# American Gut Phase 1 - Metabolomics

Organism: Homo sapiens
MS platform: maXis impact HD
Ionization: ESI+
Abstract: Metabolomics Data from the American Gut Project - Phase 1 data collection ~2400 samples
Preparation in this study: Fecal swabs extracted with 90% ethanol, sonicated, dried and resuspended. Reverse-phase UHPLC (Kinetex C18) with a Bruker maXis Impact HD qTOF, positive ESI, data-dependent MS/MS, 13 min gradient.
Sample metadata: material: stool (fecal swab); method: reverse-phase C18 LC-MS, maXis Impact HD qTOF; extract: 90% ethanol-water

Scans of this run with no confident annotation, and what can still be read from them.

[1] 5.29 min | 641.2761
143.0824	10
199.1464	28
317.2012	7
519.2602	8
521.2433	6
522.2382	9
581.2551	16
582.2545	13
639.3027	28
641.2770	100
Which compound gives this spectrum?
Tentative composition C29H46NaO14+. This scan alone may not settle the call.

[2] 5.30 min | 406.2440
79.0550	6 "C6H7+"
107.0835	8
109.1024	6
121.1029	12
149.1322	100 "C11H17+"
150.1340	13
189.1628	14 "C14H21+"
269.1798	24
329.1945	84 "C17H29O6+ (loss of C2H7NO2)"
330.2009	19
Which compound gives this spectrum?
Tentative composition C19H36NO8+. This scan alone may not settle the call.

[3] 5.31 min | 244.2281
98.9726	8
131.0691	5
184.1651	9
184.2047	18 "C12H26N+ (loss of C2H4O2)"
202.2159	89 "C12H28NO+ (loss of C2H2O)"
226.2194	36
228.0419	8
241.9449	8
242.2825	6
244.2254	100 "precursor"
Identity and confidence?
[M+H]+ of C14H29NO2; probably N-lauroylethanolamine, CCCCCCCCCCCC(=O)NCCO or a near isomer. This scan alone may not settle the call.
Possible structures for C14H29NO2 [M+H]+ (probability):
  N-lauroylethanolamine, CCCCCCCCCCCC(=O)NCCO 77%
  not listed 23%
